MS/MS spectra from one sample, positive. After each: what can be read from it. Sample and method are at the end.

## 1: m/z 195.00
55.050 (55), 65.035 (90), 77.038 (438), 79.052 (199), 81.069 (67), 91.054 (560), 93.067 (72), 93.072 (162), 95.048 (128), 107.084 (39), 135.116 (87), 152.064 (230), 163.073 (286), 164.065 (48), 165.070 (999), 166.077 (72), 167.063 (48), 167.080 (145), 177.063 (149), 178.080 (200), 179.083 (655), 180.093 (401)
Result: No confident match or formula. Retention 683 s.

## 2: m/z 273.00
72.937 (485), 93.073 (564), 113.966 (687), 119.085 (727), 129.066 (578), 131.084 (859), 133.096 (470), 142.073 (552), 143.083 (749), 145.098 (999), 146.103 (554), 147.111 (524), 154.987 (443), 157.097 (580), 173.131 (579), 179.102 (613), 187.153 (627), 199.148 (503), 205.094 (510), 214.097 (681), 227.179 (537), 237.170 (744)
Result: Unknown. Retention 660 s.

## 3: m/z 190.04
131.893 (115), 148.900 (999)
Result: Likely inorganic or metal-containing ion. A better scan would help confirm this. Confidence 0.78. Retention 658 s.

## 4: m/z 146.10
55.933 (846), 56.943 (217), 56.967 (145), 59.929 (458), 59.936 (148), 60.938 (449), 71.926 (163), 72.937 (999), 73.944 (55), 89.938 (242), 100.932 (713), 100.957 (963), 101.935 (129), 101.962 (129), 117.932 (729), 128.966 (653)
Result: Likely inorganic or metal-containing ion. Confidence 0.80. Retention 664 s.

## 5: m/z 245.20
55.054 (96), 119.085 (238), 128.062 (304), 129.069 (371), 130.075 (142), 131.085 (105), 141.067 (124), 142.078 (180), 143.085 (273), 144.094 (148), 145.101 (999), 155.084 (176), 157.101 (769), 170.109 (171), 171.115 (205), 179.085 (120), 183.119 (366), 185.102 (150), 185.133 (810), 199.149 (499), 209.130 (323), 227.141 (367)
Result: Likely inorganic or metal-containing ion. A better scan would help confirm this. Confidence 0.78. Retention 683 s.

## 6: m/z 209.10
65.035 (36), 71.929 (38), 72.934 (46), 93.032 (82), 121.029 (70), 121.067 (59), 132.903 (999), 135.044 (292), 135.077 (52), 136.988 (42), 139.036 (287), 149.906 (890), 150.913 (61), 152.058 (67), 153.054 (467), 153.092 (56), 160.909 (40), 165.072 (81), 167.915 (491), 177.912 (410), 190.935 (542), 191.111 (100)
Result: Likely inorganic or metal-containing ion. A better scan would help confirm this. Confidence 0.78. Retention 668 s.

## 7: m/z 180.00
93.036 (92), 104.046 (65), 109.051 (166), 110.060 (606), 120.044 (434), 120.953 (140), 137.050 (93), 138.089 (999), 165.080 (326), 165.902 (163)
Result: Likely inorganic or metal-containing ion. A better scan would help confirm this. Confidence 0.78. Retention 662 s.

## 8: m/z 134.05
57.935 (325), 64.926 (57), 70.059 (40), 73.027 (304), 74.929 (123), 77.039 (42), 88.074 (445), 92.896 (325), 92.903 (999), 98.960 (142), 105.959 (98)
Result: Likely inorganic or metal-containing ion. A better scan would help confirm this. Confidence 0.78. Retention 679 s.

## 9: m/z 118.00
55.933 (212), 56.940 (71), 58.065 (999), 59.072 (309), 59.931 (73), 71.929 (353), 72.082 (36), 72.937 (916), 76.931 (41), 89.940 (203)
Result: Likely inorganic or metal-containing ion. Confidence 0.80. Retention 667 s.

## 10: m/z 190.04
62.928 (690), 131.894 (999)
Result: Likely inorganic or metal-containing ion. A better scan would help confirm this. Confidence 0.78. Retention 656 s.

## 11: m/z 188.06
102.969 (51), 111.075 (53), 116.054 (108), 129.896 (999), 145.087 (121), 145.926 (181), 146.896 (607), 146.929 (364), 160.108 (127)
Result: Likely inorganic or metal-containing ion. A better scan would help confirm this. Confidence 0.78. Retention 666 s.

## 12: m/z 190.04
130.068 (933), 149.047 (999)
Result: Likely inorganic or metal-containing ion. A better scan would help confirm this. Confidence 0.78. Retention 661 s.

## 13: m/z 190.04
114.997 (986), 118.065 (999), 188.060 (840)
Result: Likely inorganic or metal-containing ion. A better scan would help confirm this. Confidence 0.78. Retention 684 s.

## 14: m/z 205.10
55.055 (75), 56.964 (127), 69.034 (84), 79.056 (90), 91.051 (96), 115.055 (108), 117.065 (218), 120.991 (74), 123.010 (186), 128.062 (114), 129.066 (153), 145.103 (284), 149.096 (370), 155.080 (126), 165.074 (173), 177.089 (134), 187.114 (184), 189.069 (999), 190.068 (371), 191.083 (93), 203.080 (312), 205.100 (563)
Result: Low-mass fragments fit 129.066 C5H9N2O2+, 69.034 C4H5O+. Retention 683 s.

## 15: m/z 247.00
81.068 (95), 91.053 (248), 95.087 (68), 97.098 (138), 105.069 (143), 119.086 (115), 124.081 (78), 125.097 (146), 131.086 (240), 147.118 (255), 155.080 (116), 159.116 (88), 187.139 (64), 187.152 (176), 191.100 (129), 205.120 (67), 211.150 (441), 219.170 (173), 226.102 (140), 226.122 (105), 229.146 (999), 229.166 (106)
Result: Likely inorganic or metal-containing ion. A better scan would help confirm this. Confidence 0.78. Retention 660 s.

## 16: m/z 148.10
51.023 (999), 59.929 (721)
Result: Likely inorganic or metal-containing ion. A better scan would help confirm this. Confidence 0.78. Retention 654 s.

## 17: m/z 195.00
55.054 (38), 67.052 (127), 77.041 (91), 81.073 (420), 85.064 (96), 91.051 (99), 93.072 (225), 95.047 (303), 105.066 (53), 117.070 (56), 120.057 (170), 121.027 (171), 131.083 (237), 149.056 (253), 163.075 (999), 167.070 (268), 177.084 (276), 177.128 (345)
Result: Unassigned. Retention 655 s.

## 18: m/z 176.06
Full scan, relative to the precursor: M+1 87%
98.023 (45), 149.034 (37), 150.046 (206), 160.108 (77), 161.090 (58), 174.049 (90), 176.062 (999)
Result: Likely inorganic or metal-containing ion. A better scan would help confirm this. Confidence 0.78. Retention 684 s.

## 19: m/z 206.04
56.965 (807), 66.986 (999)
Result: Likely inorganic or metal-containing ion. A better scan would help confirm this. Confidence 0.78. Retention 674 s.

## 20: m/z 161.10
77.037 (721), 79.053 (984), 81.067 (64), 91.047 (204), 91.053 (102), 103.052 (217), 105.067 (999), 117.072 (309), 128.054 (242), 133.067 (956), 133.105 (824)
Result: Likely inorganic or metal-containing ion. A better scan would help confirm this. Confidence 0.78. Retention 672 s.

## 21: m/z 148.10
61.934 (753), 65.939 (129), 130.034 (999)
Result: Likely inorganic or metal-containing ion. A better scan would help confirm this. Confidence 0.78. Retention 666 s.

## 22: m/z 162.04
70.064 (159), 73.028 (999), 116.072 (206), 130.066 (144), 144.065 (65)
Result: Low-mass fragments fit 73.028 C3H5O2+. Retention 658 s.

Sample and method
Sample origin: Mus musculus
Acquired on: ABI Sciex 5600 TripleTOF
Run details: material: serum; genotype: Ahr knockout (Ahr-/-); treatment: none (chow diet); chromatography: Reversed phase; ACQUITY UPLC BEH C18 (100 x 2.1mm,1.7um)
Project: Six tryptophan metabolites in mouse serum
